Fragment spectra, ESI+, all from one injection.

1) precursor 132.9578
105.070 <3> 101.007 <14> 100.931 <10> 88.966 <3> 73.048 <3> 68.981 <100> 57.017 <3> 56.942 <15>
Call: Likely inorganic or metal-containing ion. It comes off at 10.1 min.

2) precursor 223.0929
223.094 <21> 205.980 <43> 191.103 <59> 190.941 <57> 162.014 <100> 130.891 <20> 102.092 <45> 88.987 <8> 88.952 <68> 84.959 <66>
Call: Ion formula probably C10H16NaO4+. This scan alone may not settle the call. Some main peaks are unassigned, so the spectrum may be mixed. It comes off at 10.2 min.

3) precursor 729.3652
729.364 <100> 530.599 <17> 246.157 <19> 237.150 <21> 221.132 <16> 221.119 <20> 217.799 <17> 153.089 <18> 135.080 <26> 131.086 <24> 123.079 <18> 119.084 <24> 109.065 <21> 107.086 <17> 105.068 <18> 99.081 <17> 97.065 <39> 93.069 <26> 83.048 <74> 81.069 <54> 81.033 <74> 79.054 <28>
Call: Formula: undetermined. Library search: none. It comes off at 10.2 min.

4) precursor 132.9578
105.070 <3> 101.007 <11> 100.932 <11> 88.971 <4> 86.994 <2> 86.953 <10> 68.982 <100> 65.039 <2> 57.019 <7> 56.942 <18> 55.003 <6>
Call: Likely inorganic or metal-containing ion. It comes off at 10.7 min.

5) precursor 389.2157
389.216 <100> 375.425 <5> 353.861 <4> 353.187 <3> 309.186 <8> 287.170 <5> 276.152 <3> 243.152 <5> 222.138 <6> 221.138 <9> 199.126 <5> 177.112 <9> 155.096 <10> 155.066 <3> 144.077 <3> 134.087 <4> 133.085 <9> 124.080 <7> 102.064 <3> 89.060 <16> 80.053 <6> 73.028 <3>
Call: Formula: undetermined. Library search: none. It comes off at 11.5 min.

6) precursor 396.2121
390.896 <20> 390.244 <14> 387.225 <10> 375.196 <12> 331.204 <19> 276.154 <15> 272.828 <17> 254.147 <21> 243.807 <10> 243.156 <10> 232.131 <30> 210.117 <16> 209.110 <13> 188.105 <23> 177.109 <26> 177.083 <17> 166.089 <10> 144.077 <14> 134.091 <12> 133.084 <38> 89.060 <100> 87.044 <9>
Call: Formula: undetermined. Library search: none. It comes off at 11.5 min.

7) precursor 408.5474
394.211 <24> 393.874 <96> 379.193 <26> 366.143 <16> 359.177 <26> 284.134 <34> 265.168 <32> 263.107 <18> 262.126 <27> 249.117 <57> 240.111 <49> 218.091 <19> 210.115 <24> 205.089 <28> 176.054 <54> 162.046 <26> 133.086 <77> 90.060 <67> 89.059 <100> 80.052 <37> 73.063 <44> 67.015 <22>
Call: Formula: undetermined. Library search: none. It comes off at 11.5 min.

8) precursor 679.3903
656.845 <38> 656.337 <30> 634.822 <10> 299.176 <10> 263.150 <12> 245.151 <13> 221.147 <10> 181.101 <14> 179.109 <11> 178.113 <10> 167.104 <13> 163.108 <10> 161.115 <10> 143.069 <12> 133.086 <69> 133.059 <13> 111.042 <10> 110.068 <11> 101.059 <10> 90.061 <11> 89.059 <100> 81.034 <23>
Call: Formula: undetermined. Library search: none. It comes off at 11.9 min.

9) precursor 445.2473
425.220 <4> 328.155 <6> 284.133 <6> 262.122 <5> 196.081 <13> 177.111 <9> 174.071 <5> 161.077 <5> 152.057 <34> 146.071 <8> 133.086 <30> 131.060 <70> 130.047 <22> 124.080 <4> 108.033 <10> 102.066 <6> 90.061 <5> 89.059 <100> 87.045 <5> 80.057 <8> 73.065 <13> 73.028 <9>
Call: Formula: undetermined. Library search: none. It comes off at 11.9 min.

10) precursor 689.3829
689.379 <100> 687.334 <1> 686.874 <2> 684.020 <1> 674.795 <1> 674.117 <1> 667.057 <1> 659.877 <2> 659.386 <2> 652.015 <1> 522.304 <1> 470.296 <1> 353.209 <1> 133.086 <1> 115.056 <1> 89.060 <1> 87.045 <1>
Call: Formula: undetermined. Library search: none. It comes off at 11.9 min.

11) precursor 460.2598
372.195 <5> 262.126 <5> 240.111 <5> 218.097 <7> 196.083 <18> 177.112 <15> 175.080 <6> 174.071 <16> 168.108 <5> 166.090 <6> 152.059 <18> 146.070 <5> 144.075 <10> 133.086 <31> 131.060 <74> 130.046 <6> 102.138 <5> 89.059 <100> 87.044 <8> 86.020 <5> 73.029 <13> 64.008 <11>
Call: Formula: undetermined. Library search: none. It comes off at 11.9 min.

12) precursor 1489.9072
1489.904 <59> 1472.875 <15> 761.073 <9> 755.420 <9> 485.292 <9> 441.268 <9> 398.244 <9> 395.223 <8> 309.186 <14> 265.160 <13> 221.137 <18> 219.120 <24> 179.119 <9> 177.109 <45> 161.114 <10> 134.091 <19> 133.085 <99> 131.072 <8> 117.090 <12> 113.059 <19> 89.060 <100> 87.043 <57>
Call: Mass differences fit NH3 to 1472.875. Formula: undetermined. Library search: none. It comes off at 12.2 min.

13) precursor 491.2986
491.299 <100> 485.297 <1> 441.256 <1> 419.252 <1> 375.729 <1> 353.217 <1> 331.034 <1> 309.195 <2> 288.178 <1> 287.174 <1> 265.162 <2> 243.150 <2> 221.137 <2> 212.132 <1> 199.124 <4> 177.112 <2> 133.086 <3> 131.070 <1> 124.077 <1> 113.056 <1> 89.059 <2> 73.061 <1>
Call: Formula: undetermined. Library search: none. It comes off at 12.2 min.

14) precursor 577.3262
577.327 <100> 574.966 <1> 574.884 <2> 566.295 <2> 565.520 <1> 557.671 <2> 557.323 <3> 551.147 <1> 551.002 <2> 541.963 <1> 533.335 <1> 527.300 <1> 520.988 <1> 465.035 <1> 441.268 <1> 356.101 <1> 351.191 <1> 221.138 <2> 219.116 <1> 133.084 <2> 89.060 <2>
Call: Mass differences fit CO2 to 533.335. Formula: undetermined. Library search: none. It comes off at 12.5 min.

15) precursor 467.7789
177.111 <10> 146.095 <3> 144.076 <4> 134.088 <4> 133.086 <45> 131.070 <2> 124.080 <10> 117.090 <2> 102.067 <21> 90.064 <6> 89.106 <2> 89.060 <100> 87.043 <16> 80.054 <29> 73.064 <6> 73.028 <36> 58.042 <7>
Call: Formula: undetermined. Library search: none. It comes off at 12.7 min.

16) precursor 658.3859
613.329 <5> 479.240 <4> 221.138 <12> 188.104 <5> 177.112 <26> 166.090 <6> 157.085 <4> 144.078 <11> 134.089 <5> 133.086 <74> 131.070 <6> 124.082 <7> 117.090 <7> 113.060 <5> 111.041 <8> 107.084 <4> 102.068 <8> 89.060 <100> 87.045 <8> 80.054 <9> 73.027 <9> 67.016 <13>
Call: Formula: undetermined. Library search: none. It comes off at 12.8 min.

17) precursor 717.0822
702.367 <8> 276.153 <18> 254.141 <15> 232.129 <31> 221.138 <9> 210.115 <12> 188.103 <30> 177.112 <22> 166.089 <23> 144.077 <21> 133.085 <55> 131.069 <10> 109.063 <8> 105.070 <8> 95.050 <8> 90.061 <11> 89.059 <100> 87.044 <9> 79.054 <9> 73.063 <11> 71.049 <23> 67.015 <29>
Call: Formula: undetermined. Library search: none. It comes off at 12.9 min.

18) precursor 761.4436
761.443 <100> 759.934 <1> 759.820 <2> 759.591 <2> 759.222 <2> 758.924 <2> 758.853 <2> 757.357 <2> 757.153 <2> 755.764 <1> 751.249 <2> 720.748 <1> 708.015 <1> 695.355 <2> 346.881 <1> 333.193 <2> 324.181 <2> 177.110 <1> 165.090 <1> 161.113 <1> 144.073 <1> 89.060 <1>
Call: Formula: undetermined. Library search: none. It comes off at 13.1 min.

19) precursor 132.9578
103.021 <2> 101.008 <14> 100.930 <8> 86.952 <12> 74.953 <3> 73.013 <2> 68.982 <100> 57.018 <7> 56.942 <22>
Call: Likely inorganic or metal-containing ion. It comes off at 13.4 min.

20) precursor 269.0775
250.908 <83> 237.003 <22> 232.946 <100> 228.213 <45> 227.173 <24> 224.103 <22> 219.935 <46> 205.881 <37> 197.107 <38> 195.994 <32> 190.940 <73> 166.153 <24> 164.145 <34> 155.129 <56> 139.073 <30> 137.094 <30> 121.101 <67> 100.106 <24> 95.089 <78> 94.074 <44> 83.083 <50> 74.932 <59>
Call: Formula: undetermined. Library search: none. It comes off at 13.5 min.

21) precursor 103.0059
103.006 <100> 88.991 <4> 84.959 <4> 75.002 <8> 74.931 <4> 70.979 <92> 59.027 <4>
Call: Likely inorganic or metal-containing ion. It comes off at 13.5 min.

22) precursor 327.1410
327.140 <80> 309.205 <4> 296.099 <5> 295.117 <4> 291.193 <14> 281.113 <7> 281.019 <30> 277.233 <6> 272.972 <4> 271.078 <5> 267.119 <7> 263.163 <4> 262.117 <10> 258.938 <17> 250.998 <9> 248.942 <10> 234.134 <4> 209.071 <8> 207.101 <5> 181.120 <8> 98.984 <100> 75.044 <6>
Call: [M+Na]+ of C14H24O7; a weak lead is 5-butoxy-3-butoxycarbonyl-3-hydroxy-5-oxopentanoic acid, CCCCOC(=O)CC(O)(CC(=O)O)C(=O)OCCCC or something close to it. Likely class: Carboxylic acids and derivatives. Another ion of the same compound would help confirm this. It comes off at 13.5 min.
Peak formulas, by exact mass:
75.044: C3H7O2+
207.101: C12H15O3+
267.119: C12H20NaO5+ (C2H4O2 lost)
271.078: C10H16NaO7+ (C4H8 lost)
295.117: C13H20NaO6+ (CH4O lost)
327.140: C14H24NaO7+ precursor

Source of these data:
Organism: Mus musculus
Instrument: 6545 Q-TOF LC/MS
Latitude and longitude as deposited: 40.00 N, 83.02 W
Material: bronchoalveolar lavage fluid
Treatment: LPS-induced ARDS, no EV
Extract: chloroform-methanol-water (1:3:1)
Health: ARDS model
Data set: Metadata upload MSV000089900 -GNPS - Untargeted metabolomics of mice BALF (treatment of ARDS with engineered EVs) (POSITIVE mode)
